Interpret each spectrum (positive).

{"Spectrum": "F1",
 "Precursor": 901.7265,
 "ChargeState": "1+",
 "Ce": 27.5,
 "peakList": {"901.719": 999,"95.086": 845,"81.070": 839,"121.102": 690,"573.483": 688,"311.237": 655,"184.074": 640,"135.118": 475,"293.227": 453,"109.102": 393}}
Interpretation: Small ions: 135.118 C10H15+, 121.102 C9H13+, 109.102 C8H13+, 95.086 C7H11+, 81.070 C6H9+. No confident formula. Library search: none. Elutes at 1157 s.

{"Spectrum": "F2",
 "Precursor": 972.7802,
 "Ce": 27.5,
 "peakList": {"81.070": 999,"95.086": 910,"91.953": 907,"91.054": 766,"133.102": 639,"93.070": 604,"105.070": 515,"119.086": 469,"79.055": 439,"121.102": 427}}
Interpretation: Small ions: 133.102 C10H13+, 121.102 C9H13+, 119.086 C9H11+, 105.070 C8H9+, 95.086 C7H11+, 93.070 C7H9+, 91.054 C7H7+, 81.070 C6H9+, 79.055 C6H7+. No confident formula. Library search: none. Elutes at 1150 s.

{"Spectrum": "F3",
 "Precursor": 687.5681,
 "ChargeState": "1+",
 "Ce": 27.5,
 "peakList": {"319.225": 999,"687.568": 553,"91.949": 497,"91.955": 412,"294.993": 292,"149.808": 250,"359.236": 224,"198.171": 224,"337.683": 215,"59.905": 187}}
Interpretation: Tentative composition C45H76NaO3+. This scan alone may not settle the call. Some main peaks are unassigned, so the spectrum may be mixed. Elutes at 1155 s.

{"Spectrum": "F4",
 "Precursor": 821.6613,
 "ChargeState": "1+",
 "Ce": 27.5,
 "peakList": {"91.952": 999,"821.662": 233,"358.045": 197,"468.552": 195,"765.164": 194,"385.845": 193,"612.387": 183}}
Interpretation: Tentative composition C51H90NaO6+. This scan alone may not settle the call. Some main peaks are unassigned, so the spectrum may be mixed. Elutes at 1160 s.

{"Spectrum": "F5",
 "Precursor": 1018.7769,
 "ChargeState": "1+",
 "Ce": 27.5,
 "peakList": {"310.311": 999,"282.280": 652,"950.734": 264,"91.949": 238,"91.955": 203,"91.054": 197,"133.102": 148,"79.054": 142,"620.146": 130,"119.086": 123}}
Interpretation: Tentative composition C67H104NO6+. This scan alone may not settle the call. Elutes at 1159 s.
Peak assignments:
- 79.054 C6H7+
- 91.054 C7H7+
- 119.086 C9H11+
- 133.102 C10H13+
- 282.280 C18H36NO+
- 310.311 C20H40NO+
- 950.734 C63H98O6+•

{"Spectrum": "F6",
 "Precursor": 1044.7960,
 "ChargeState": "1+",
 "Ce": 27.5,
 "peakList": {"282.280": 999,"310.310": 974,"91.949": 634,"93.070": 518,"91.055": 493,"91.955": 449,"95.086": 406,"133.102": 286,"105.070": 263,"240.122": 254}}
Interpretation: Small ions: 133.102 C10H13+, 105.070 C8H9+, 95.086 C7H11+, 93.070 C7H9+, 91.055 C7H7+. No confident formula. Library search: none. Elutes at 1156 s.

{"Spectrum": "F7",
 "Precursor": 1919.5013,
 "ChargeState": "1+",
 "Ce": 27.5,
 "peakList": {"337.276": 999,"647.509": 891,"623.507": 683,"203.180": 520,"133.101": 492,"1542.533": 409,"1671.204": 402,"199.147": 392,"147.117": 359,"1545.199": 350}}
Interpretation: Tentative composition C126H200NO12+. Another ion of the same compound would help confirm this. Elutes at 1150 s.

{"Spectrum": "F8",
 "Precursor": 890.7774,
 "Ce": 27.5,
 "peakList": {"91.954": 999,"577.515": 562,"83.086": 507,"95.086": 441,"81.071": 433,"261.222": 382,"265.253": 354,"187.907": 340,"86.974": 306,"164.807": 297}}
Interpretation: Composition C55H104NO7+; not identified further. This scan alone may not settle the call. Elutes at 1159 s.

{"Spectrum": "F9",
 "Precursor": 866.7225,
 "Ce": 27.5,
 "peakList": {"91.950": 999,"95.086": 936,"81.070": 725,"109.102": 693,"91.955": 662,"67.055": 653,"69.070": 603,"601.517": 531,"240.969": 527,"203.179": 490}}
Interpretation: Tentative composition C55H96NO6+. Elutes at 1157 s.
Peak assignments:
- 67.055 C5H7+
- 69.070 C5H9+
- 81.070 C6H9+
- 95.086 C7H11+
- 109.102 C8H13+
- 203.179 C15H23+
- 601.517 C39H69O4+

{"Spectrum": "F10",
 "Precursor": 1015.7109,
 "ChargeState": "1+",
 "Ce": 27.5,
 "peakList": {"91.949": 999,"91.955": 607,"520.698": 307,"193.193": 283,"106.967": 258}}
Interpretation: Tentative composition C65H100KO6+. Another ion of the same compound would help confirm this. Some main peaks are unassigned, so the spectrum may be mixed. Elutes at 1160 s.

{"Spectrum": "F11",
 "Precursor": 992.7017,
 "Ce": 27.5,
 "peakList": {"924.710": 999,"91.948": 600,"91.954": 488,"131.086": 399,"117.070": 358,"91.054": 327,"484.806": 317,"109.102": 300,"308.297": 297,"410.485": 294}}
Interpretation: Small ions: 131.086 C10H11+, 117.070 C9H9+, 109.102 C8H13+, 91.054 C7H7+. No confident formula. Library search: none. The spectrum may be mixed. Elutes at 1157 s.

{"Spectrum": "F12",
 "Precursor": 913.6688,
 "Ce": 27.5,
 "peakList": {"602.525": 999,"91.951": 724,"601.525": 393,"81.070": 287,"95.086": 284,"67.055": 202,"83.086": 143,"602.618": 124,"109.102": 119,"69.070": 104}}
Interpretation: Tentative composition C57H94KO6+. The spectrum may be mixed. Elutes at 1157 s.
Peak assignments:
- 67.055 C5H7+
- 69.070 C5H9+
- 81.070 C6H9+
- 83.086 C6H11+
- 95.086 C7H11+
- 109.102 C8H13+

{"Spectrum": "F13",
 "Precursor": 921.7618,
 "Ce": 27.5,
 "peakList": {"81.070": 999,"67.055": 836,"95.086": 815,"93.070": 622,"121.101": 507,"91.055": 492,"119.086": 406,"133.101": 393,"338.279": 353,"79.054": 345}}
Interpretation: Small ions: 133.101 C10H13+, 121.101 C9H13+, 119.086 C9H11+, 95.086 C7H11+, 93.070 C7H9+, 91.055 C7H7+, 81.070 C6H9+, 79.054 C6H7+, 67.055 C5H7+. No confident formula. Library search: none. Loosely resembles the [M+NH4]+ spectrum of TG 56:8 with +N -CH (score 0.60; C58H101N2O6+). Elutes at 1149 s.

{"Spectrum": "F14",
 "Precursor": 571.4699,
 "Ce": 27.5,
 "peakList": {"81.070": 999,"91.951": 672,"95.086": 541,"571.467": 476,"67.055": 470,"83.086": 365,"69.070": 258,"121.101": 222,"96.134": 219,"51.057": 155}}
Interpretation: Small ions: 121.101 C9H13+, 95.086 C7H11+, 83.086 C6H11+, 81.070 C6H9+, 69.070 C5H9+, 67.055 C5H7+. No confident formula. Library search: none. Elutes at 1154 s.

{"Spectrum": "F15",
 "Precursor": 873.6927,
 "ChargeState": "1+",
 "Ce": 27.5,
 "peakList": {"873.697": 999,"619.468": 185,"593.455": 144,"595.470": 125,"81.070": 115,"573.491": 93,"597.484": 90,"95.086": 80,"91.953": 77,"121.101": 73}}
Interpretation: Tentative composition C55H94NaO6+. Elutes at 1161 s.
Peak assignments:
- 81.070 C6H9+
- 95.086 C7H11+
- 121.101 C9H13+
- 597.484 C37H66NaO4+
- 619.468 C39H64NaO4+
- 873.697 precursor

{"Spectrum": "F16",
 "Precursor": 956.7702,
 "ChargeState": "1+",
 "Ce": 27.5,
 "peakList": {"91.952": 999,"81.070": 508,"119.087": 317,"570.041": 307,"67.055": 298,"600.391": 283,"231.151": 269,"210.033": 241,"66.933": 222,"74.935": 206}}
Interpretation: Tentative composition C62H102NO6+. Some main peaks are unassigned, so the spectrum may be mixed. Elutes at 1157 s.

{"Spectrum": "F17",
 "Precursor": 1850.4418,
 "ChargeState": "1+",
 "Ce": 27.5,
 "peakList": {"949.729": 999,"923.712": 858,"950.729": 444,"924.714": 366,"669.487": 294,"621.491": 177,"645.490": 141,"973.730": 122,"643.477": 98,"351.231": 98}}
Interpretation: Tentative composition C122H193O12+. Another ion of the same compound would help confirm this. Some main peaks are unassigned, so the spectrum may be mixed. Elutes at 1162 s.

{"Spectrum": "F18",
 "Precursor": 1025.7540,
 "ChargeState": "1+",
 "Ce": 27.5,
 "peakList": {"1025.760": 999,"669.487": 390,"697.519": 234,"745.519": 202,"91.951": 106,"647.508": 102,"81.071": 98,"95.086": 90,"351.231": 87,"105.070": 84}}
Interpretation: Tentative composition C67H102NaO6+. Elutes at 1162 s.
Peak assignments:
- 81.071 C6H9+
- 95.086 C7H11+
- 105.070 C8H9+
- 647.508 C43H67O4+
- 1025.760 precursor

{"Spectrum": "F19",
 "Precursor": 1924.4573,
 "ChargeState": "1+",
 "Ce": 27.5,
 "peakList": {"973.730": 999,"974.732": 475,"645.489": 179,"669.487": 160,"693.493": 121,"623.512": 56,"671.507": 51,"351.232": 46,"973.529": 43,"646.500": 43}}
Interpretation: Composition C126H196NaO12+; not identified further. Another ion of the same compound would help confirm this. Some main peaks are unassigned, so the spectrum may be mixed. Elutes at 1154 s.

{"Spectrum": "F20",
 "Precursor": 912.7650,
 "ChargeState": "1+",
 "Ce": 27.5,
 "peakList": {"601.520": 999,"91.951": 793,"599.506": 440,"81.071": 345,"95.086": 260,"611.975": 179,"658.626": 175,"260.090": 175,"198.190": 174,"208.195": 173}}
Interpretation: Tentative composition C57H102NO7+. Elutes at 1152 s.
Peak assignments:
- 81.071 C6H9+
- 95.086 C7H11+
- 260.090 C11H16O7+•
- 599.506 C39H67O4+
- 601.520 C39H69O4+
- 658.626 C44H82O3+•

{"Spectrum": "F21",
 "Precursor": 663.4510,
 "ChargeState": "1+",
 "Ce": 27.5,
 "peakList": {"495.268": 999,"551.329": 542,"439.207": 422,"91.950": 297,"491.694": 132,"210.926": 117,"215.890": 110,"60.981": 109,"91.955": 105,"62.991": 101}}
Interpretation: Likely Tris(2,4-di-tert-butylphenyl)phosphate, CC(C)(C)c1ccc(OP(=O)(Oc2ccc(C(C)(C)C)cc2C(C)(C)C)Oc2ccc(C(C)(C)C)cc2C(C)(C)C)c(C(C)(C)C)c1 (C42H63O4P, [M+H]+). This scan alone may not settle the call. Elutes at 1150 s.
Candidates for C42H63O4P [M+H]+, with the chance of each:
- Tris(2,4-di-tert-butylphenyl)phosphate, CC(C)(C)c1ccc(OP(=O)(Oc2ccc(C(C)(C)C)cc2C(C)(C)C)Oc2ccc(C(C)(C)C)cc2C(C)(C)C)c(C(C)(C)C)c1: 74%
- tris(3,5-ditert-butylphenyl) phosphate, CC(C)(C)c1cc(OP(=O)(Oc2cc(C(C)(C)C)cc(C(C)(C)C)c2)Oc2cc(C(C)(C)C)cc(C(C)(C)C)c2)cc(C(C)(C)C)c1: 4%
- none of these: 22%
Peak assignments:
- 439.207 C26H32O4P+
- 495.268 C30H40O4P+
- 551.329 C34H48O4P+

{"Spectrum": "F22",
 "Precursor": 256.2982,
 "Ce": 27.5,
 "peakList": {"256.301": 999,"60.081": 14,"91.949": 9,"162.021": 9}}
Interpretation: Tentative composition C17H38N+. Elutes at 1146 s.

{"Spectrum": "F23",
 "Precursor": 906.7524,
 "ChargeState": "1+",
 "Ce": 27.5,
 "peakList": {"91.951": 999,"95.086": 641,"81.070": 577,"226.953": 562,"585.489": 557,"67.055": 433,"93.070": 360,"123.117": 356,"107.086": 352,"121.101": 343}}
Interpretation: Tentative composition C58H100NO6+. Elutes at 1159 s.
Peak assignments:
- 67.055 C5H7+
- 81.070 C6H9+
- 93.070 C7H9+
- 95.086 C7H11+
- 107.086 C8H11+
- 121.101 C9H13+
- 123.117 C9H15+
- 585.489 C38H65O4+

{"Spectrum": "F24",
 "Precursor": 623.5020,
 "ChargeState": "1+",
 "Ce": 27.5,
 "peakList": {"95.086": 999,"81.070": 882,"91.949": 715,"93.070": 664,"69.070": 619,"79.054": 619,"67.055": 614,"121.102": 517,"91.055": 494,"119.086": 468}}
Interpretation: Tentative composition C41H67O4+. Elutes at 1157 s.
Peak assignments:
- 67.055 C5H7+
- 69.070 C5H9+
- 79.054 C6H7+
- 81.070 C6H9+
- 91.055 C7H7+
- 93.070 C7H9+
- 95.086 C7H11+
- 119.086 C9H11+
- 121.102 C9H13+

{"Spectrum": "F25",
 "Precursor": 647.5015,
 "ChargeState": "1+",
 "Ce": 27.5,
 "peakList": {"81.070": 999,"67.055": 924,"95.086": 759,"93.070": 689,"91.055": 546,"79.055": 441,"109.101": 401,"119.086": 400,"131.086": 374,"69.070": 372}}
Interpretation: Likely formula C43H68O5 ([M+H-H2O]+, ion C43H67O4+). Elutes at 1152 s.
Peak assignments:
- 67.055 C5H7+
- 69.070 C5H9+
- 79.055 C6H7+
- 81.070 C6H9+
- 91.055 C7H7+
- 93.070 C7H9+
- 95.086 C7H11+
- 109.101 C8H13+
- 119.086 C9H11+
- 131.086 C10H11+

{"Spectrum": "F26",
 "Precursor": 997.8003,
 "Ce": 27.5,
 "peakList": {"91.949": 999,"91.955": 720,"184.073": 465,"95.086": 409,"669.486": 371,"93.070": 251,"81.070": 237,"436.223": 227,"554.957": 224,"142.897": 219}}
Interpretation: Small ions: 95.086 C7H11+, 93.070 C7H9+, 81.070 C6H9+. No confident formula. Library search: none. Elutes at 1154 s.

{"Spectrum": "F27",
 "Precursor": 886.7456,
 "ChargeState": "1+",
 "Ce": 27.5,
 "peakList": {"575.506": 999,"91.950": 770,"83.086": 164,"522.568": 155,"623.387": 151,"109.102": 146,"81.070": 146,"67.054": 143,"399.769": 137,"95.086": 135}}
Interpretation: Small ions: 109.102 C8H13+, 95.086 C7H11+, 83.086 C6H11+, 81.070 C6H9+, 67.054 C5H7+. No confident formula. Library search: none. Elutes at 1154 s.

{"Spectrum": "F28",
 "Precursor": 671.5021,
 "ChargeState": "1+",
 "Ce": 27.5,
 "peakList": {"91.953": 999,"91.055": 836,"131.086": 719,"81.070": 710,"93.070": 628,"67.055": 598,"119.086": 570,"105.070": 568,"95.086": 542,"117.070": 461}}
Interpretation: Tentative composition C45H67O4+. Elutes at 1150 s.
Peak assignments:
- 67.055 C5H7+
- 81.070 C6H9+
- 91.055 C7H7+
- 93.070 C7H9+
- 95.086 C7H11+
- 105.070 C8H9+
- 117.070 C9H9+
- 119.086 C9H11+
- 131.086 C10H11+

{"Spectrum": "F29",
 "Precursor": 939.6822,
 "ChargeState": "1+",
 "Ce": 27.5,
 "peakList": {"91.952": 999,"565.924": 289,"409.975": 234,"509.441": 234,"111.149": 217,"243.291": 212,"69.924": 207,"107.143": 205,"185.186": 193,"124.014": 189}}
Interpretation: Tentative composition C59H96KO6+. Another ion of the same compound would help confirm this. Some main peaks are unassigned, so the spectrum may be mixed. Elutes at 1149 s.

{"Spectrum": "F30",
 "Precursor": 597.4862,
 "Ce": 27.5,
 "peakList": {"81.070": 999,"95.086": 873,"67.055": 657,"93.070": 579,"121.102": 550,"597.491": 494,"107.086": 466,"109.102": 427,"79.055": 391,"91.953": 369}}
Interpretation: Tentative composition C39H65O4+. Elutes at 1162 s.
Peak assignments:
- 67.055 C5H7+
- 79.055 C6H7+
- 81.070 C6H9+
- 93.070 C7H9+
- 95.086 C7H11+
- 107.086 C8H11+
- 109.102 C8H13+
- 121.102 C9H13+
- 597.491 precursor

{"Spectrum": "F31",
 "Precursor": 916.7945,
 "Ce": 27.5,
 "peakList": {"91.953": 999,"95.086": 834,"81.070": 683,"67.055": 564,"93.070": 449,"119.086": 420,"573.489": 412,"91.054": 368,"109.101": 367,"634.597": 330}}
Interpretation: Tentative composition C57H106NO7+. This scan alone may not settle the call. The spectrum may be mixed. Elutes at 1150 s.
Peak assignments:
- 67.055 C5H7+
- 81.070 C6H9+
- 91.054 C7H7+
- 93.070 C7H9+
- 95.086 C7H11+
- 109.101 C8H13+
- 119.086 C9H11+
- 573.489 C37H65O4+

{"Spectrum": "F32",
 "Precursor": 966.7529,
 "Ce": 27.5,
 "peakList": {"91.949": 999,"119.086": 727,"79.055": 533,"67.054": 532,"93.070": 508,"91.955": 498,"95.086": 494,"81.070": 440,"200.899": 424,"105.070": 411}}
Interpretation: Composition C63H100NO6+; not identified further. This scan alone may not settle the call. Elutes at 1145 s.
Peak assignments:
- 67.054 C5H7+
- 79.055 C6H7+
- 81.070 C6H9+
- 93.070 C7H9+
- 95.086 C7H11+
- 105.070 C8H9+
- 119.086 C9H11+

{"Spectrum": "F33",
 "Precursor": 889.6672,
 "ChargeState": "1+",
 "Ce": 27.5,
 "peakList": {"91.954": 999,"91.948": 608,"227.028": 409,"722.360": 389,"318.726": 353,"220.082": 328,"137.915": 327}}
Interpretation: Tentative composition C55H94KO6+. Another ion of the same compound would help confirm this. Some main peaks are unassigned, so the spectrum may be mixed. Elutes at 1155 s.

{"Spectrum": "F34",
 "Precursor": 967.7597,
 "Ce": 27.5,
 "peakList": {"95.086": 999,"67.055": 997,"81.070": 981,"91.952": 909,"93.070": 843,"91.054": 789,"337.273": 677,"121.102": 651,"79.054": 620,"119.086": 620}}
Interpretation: Small ions: 121.102 C9H13+, 119.086 C9H11+, 95.086 C7H11+, 93.070 C7H9+, 91.054 C7H7+, 81.070 C6H9+, 79.054 C6H7+, 67.055 C5H7+. No confident formula. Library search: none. Elutes at 1146 s.

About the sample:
Organism or sample type: Mus musculus
Instrument: Thermo Q Exactive Orbitrap
Study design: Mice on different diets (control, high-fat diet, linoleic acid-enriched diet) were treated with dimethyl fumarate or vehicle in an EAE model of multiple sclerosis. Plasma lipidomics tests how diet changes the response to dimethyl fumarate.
Medium: control diet
Material: blood plasma
Treatment: dimethyl fumarate
This injection: diet: ctrl
Project: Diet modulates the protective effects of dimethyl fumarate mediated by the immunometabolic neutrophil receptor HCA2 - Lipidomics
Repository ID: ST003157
